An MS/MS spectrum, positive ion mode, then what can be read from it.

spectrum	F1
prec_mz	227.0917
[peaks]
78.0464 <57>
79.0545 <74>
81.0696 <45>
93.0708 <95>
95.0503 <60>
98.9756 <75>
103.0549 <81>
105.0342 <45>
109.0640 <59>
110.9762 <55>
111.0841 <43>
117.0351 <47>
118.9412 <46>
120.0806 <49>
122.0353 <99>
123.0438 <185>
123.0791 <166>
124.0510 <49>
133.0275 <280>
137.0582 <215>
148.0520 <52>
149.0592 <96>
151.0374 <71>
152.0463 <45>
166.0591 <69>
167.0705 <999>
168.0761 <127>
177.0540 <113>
Ion C11H15O5+, likely [M+H]+ of C11H14O5; structure open. Elutes at 0.5 min.
Annotated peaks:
- 79.0545 C6H7+ (loss of C5H8O5)
- 81.0696 C6H9+ (loss of C5H6O5)
- 103.0549 C8H7+ (loss of C3H8O5)
- 105.0342 C7H5O+ (loss of C4H10O4)
- 109.0640 C7H9O+ (loss of C4H6O4)
- 123.0438 C7H7O2+ (loss of C4H8O3)
- 133.0275 C8H5O2+ (loss of C3H10O3)
- 149.0592 C9H9O2+ (loss of C2H6O3)
- 167.0705 C9H11O3+ (loss of C2H4O2)
- 177.0540 C10H9O3+ (loss of CH6O2)

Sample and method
Source given for the study: food metagenome
Acquired on: maXis
Sample: material: food and beverage; method: C18 RP-UHPLC, Bruker maXis Impact Q-TOF, positive mode LC-MS/MS; extract: ethanol
Project: Global Foodomics dataset 3500
